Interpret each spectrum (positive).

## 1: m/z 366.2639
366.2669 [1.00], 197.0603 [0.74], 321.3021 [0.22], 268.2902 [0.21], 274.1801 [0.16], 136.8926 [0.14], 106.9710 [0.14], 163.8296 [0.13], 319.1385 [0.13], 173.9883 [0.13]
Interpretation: Ion formula probably C21H36NO4+. RT = 63.3 min

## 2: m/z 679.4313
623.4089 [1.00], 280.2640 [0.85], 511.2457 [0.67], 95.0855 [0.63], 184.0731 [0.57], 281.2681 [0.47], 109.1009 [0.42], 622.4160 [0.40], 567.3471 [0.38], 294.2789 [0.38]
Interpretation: Fragments with one fitting formula: 109.1009 C8H13+, 95.0855 C7H11+. RT = 63.4 min

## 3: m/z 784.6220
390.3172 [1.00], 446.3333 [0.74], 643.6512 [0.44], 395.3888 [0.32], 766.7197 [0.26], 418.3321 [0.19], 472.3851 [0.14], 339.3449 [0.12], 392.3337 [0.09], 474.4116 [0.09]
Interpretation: Tentatively the lipid PE 40:1 (C45H88NO8P, [M+H-H2O]+). RT = 63.5 min

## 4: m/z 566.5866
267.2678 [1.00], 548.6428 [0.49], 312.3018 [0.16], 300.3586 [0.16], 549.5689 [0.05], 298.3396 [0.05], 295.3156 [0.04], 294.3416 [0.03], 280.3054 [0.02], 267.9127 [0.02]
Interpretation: Ion formula probably C37H76NO2+. Estimated probability 0.65. RT = 63.4 min.
Peak formulas, by exact mass: 267.2678 C18H35O+
Possible structures for C37H72O2 [M+NH4]+ (probability): 0.11 [(Z)-nonadec-9-enyl] octadecanoate, CCCCCCCCCC=CCCCCCCCCOC(=O)CCCCCCCCCCCCCCCCC; 0.04 heptatriacontane-18,20-dione, CCCCCCCCCCCCCCCCCC(=O)CC(=O)CCCCCCCCCCCCCCCCC; 0.85 not listed

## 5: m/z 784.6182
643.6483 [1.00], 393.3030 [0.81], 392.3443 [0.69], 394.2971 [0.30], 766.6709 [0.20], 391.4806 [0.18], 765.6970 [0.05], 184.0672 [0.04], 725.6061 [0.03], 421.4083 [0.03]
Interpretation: Ion formula C45H87NO7P+; adduct and structure open. Likely class: Glycerophospholipids. A better scan would help confirm this. Estimated probability 0.96. RT = 62.5 min.
Peak formulas, by exact mass: 393.3030 C27H39NO+•; 394.2971 C23H40NO4+

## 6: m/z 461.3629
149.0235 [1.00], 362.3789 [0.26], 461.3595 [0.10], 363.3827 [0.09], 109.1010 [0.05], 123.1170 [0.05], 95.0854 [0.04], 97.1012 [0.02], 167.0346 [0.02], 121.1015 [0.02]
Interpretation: Likely formula C29H48O4 ([M+H]+, ion C29H49O4+). Likely class: Benzene and substituted derivatives. Estimated probability 0.88. RT = 63.1 min.
Peak formulas, by exact mass: 109.1010 C8H13+; 123.1170 C9H15+; 149.0235 C8H5O3+; 461.3595 C29H49O4+ precursor
Possible structures for C29H48O4 [M+H]+ (probability): 0.19 1-O-decyl 2-O-undecyl benzene-1,2-dicarboxylate, CCCCCCCCCCCOC(=O)c1ccccc1C(=O)OCCCCCCCCCC; 0.07 2-henicosoxycarbonylbenzoic acid, CCCCCCCCCCCCCCCCCCCCCOC(=O)c1ccccc1C(=O)O; 0.03 1-O-decyl 2-O-(9-methyldecyl) benzene-1,2-dicarboxylate, CCCCCCCCCCOC(=O)c1ccccc1C(=O)OCCCCCCCCC(C)C; 0.71 not listed

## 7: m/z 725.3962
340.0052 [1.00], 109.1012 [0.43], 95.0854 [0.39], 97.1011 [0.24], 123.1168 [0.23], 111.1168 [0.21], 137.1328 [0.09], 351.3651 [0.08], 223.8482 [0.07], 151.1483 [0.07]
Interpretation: Fragments with one fitting formula: 151.1483 C11H19+, 137.1328 C10H17+, 123.1168 C9H15+, 111.1168 C8H15+, 109.1012 C8H13+, 97.1011 C7H13+, 95.0854 C7H11+. RT = 62.9 min

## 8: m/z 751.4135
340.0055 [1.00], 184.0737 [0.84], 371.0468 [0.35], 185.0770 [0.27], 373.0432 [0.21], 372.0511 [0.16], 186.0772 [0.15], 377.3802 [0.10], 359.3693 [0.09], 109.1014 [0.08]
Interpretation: Fragments with one fitting formula: 109.1014 C8H13+. RT = 63.3 min

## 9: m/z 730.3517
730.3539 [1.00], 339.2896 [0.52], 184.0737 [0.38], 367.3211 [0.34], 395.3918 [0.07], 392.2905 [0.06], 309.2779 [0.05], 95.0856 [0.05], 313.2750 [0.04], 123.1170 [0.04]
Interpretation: Fragments with one fitting formula: 123.1170 C9H15+, 95.0856 C7H11+. RT = 62.7 min

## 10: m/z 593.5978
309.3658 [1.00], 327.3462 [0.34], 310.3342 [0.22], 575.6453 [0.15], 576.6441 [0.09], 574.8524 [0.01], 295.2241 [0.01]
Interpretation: Ion formula C38H77N2O2+; adduct and structure open. A better scan would help confirm this. Much of the strong signal is not assigned to this ion. RT = 63.6 min

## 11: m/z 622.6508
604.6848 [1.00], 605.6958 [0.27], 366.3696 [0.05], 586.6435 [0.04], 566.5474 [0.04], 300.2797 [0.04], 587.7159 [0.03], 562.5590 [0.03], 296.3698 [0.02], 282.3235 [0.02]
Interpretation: Likely inorganic or metal-containing ion. Estimated probability 0.65. RT = 63.6 min

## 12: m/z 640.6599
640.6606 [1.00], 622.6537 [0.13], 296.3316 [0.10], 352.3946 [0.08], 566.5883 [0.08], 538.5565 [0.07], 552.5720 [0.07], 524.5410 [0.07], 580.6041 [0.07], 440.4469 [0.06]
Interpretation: Unassigned. RT = 63.8 min

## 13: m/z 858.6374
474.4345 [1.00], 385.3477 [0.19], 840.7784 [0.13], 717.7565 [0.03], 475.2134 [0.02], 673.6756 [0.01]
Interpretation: Ion formula C51H89NO7P+; adduct and structure open. Likely class: Glycerophospholipids. A better scan would help confirm this. Estimated probability 0.96. RT = 63.4 min.
Peak formulas, by exact mass: 385.3477 C27H45O+

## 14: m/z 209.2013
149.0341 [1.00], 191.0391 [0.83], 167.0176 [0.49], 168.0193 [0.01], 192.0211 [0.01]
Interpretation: Ion formula C13H25N2+; adduct and structure open. A better scan would help confirm this. Much of the strong signal is not assigned to this ion. RT = 63.9 min

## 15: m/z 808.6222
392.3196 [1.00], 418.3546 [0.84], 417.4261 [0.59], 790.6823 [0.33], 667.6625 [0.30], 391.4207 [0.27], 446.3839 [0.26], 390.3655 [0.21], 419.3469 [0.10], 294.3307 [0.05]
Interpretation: Tentatively the lipid PE 42:3 (C47H88NO8P, [M+H-H2O]+). RT = 62.9 min

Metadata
Species: Homo sapiens
MS platform: LTQ Orbitrap Velos
Run details: time: 0 h; extract: MPLEx chloroform phase (lipids); method: lipidomics, positive mode, HSS T3 column, LTQ Orbitrap Velos; material: primary human microvascular endothelial cells; treatment: mock infection
Dataset: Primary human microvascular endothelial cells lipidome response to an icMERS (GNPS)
